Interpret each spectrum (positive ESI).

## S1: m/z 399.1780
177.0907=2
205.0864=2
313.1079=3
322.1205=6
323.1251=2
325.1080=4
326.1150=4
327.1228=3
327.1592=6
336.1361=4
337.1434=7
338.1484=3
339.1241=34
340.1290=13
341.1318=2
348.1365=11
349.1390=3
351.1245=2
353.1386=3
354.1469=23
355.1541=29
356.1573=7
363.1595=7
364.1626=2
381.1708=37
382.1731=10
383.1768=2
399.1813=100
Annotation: Likely formula C23H26O6 ([M+H]+, ion C23H27O6+). Estimated probability 0.90.
Peak formulas, by exact mass: 177.0907: C11H13O2+; 205.0864: C12H13O3+; 313.1079: C18H17O5+ (C5H10O lost); 322.1205: C20H18O4+•; 325.1080: C19H17O5+ (C4H10O lost); 326.1150: C19H18O5+•; 327.1228: C19H19O5+ (C4H8O lost); 327.1592: C20H23O4+ (C3H4O2 lost); 336.1361: C21H20O4+•; 337.1434: C21H21O4+ (C2H6O2 lost); 348.1365: C22H20O4+•; 353.1386: C21H21O5+ (C2H6O lost); 354.1469: C21H22O5+•; 355.1541: C21H23O5+ (C2H4O lost); 363.1595: C23H23O4+ (2 H2O lost); 399.1813: C23H27O6+ precursor
Possible structures for C23H26O6 [M+H]+ (probability): pennicitrinone C, Cc1c(C(C)C(C)O)c(O)c2oc3cc(=O)c(C)c4c-3c(c2c1O)OC(C)C4C: 0.14; Seco-penicitrinol A, Cc1c(O)cc2oc3c4c(c(C)c(O)c3c(=O)c2c1C(C)C(C)O)C(C)C(C)O4: 0.07; something else: 0.79

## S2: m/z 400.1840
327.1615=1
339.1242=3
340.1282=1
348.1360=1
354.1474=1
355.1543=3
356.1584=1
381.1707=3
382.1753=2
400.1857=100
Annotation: The ion is C23H27O6+. What was isolated is the M+1 isotope of that ion.

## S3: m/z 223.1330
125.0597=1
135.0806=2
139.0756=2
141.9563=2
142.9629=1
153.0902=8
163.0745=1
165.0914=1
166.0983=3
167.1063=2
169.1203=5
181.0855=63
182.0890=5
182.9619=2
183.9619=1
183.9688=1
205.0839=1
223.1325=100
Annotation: Best ion formula, uncertain: C13H19O3+. Estimated probability 0.68.
Peak formulas, by exact mass: 153.0902: C9H13O2+ (C4H6O lost); 181.0855: C10H13O3+ (C3H6 lost); 223.1325: C13H19O3+ precursor

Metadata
Organism listed for the study: Fungus from Brazilian amazon
Mass spectrometer: Xevo G2-S QTof
Setting: Brazilian Amazon
Method: Xevo G2-S QTof
Project: Metabolomic of Fungus from Brazilian amazon
